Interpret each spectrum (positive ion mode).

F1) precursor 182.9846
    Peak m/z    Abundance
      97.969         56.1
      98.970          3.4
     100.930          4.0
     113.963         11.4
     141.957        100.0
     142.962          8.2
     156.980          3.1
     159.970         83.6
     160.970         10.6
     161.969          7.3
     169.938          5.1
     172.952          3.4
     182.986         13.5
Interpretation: Reads as inorganic or metal-containing ion. Retention time: 326 s.

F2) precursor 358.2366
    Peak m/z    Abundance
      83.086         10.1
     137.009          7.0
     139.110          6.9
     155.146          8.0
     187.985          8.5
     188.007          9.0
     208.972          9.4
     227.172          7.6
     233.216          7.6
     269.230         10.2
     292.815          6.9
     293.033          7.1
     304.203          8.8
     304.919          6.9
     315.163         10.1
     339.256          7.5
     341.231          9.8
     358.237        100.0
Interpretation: Neutral losses: 3 H2O to 304.203. By mass alone: 83.086 C6H11+. Retention time: 327 s.

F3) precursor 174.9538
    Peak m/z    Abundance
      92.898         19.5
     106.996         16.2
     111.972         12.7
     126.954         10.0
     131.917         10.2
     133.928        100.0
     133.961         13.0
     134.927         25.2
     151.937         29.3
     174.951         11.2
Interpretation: Reads as inorganic or metal-containing ion. Retention time: 328 s.

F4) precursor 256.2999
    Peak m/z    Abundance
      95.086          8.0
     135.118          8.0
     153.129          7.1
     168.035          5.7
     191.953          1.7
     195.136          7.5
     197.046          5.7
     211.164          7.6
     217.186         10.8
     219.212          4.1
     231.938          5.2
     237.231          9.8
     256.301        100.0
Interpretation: Ion formula probably C17H38N+. This scan alone may not settle the call. Retention time: 329 s.

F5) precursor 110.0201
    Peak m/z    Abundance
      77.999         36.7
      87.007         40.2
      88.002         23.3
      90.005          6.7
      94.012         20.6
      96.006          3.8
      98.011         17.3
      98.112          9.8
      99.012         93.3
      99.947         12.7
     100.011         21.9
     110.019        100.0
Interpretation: Probably not a sample metabolite as such: magnesium adduct ion, MgC2H7O2Na+. This scan alone may not settle the call. Retention time: 335 s.

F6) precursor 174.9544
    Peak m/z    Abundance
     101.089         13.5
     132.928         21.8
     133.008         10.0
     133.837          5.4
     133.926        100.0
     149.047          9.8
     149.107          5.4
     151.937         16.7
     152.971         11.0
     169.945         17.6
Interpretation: Reads as inorganic or metal-containing ion. Retention time: 335 s.

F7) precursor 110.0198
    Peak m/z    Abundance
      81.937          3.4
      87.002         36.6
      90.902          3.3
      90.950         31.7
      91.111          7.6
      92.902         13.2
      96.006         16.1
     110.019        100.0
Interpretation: Probably not a sample metabolite as such: magnesium adduct ion, MgC2H7O2Na+. This scan alone may not settle the call. Retention time: 336 s.

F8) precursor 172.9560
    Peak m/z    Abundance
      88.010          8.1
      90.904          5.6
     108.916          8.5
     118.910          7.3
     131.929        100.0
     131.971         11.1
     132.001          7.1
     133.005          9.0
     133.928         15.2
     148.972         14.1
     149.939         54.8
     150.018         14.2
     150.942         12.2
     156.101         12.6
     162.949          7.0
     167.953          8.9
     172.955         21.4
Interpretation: Reads as inorganic or metal-containing ion. Retention time: 337 s.

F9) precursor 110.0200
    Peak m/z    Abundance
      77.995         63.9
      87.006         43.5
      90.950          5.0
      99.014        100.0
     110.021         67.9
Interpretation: Probably not a sample metabolite as such: magnesium adduct ion, MgC2H7O2Na+. This scan alone may not settle the call. Retention time: 338 s.

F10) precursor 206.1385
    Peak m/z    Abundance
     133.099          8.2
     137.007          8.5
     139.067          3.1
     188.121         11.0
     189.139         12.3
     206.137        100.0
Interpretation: Ion formula probably C9H20NO4+. Retention time: 339 s.

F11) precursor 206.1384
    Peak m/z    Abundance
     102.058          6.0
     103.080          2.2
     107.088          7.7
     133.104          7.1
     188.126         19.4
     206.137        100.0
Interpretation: Ion formula probably C9H20NO4+. Retention time: 340 s.

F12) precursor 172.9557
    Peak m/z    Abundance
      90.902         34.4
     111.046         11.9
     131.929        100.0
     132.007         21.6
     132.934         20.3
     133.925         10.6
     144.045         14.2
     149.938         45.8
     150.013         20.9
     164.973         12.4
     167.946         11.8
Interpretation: Reads as inorganic or metal-containing ion. Retention time: 347 s.

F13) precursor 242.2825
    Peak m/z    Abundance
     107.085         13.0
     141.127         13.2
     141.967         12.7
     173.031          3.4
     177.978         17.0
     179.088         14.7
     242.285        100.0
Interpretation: Ion formula probably C16H36N+. This scan alone may not settle the call. Retention time: 347 s.

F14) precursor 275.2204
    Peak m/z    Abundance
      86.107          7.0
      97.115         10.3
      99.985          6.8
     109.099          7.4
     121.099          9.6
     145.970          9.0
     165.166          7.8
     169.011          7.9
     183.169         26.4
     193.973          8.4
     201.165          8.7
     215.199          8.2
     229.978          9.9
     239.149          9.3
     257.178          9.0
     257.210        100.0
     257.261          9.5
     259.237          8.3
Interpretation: Neutral losses: H2O to 257.210. A weak lead: MG 12:0, C15H30O4, [M+H]+. Retention time: 349 s.

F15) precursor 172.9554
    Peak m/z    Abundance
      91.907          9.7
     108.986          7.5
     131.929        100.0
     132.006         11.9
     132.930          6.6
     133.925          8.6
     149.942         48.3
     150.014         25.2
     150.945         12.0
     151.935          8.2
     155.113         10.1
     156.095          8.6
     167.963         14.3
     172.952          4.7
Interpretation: Reads as inorganic or metal-containing ion. Retention time: 350 s.

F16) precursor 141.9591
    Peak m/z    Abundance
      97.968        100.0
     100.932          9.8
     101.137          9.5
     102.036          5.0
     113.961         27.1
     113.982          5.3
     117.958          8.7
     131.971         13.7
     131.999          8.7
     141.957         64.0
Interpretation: Reads as inorganic or metal-containing ion. Retention time: 351 s.

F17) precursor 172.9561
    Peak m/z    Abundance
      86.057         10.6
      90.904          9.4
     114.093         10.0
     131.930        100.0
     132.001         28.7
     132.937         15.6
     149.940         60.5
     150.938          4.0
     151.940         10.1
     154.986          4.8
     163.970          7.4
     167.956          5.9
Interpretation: Reads as inorganic or metal-containing ion. Retention time: 351 s.

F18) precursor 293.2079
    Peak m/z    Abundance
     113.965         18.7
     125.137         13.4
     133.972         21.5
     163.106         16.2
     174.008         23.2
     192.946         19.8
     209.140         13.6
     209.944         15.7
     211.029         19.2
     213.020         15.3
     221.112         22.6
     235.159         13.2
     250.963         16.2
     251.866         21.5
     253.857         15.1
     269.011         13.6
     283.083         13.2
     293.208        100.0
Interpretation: Ion formula probably C16H30NaO3+. Another ion of the same compound would help confirm this. Much of the strong signal is not assigned to this ion. Retention time: 352 s.

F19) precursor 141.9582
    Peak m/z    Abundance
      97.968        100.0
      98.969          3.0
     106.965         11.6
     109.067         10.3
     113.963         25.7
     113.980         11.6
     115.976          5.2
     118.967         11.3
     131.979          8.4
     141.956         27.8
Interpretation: Reads as inorganic or metal-containing ion. Retention time: 352 s.

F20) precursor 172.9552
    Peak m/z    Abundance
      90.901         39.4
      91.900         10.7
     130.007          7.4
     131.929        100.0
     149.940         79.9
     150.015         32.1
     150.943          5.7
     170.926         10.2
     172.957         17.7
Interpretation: Reads as inorganic or metal-containing ion. Retention time: 353 s.

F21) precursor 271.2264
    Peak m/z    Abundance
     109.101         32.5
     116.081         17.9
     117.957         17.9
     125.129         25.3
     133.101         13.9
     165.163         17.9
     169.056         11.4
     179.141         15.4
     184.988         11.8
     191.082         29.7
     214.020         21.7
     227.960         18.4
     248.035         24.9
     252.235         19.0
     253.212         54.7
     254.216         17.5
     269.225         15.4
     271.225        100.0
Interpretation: Ion formula probably C16H31O3+. This scan alone may not settle the call. Retention time: 353 s.

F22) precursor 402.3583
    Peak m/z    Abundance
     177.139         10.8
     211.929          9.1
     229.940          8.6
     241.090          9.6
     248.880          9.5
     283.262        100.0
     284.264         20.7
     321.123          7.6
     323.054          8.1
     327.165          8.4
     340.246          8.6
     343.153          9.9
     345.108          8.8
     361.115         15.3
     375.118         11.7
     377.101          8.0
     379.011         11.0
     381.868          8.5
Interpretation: Tentative formulas, best first: C23H48NO4+ 0.15. Retention time: 353 s.

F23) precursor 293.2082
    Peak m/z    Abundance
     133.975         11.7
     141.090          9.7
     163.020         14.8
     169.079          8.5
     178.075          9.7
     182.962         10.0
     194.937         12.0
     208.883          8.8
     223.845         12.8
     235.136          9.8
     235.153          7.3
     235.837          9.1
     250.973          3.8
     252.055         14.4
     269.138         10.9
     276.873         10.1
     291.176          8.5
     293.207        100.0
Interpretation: Ion formula probably C16H30NaO3+. Another ion of the same compound would help confirm this. Retention time: 353 s.

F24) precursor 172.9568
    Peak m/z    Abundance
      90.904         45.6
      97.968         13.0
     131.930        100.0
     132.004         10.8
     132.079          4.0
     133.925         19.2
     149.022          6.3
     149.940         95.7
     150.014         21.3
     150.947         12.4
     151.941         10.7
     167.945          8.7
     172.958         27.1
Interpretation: Reads as inorganic or metal-containing ion. Retention time: 354 s.

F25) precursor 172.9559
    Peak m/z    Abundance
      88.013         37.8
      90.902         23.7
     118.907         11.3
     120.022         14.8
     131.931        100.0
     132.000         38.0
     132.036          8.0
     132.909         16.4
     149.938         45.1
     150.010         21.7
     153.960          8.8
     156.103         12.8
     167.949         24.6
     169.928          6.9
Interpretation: Reads as inorganic or metal-containing ion. Retention time: 357 s.

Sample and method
Organism: Homo sapiens
Acquired on: maXis
Run details: extract: methanol-water (4:1); method: C18 reverse phase, ESI positive, maXis; dentition stage: Mixed; material: saliva; clinical group: severe dental caries
Data set: Children Saliva
MassIVE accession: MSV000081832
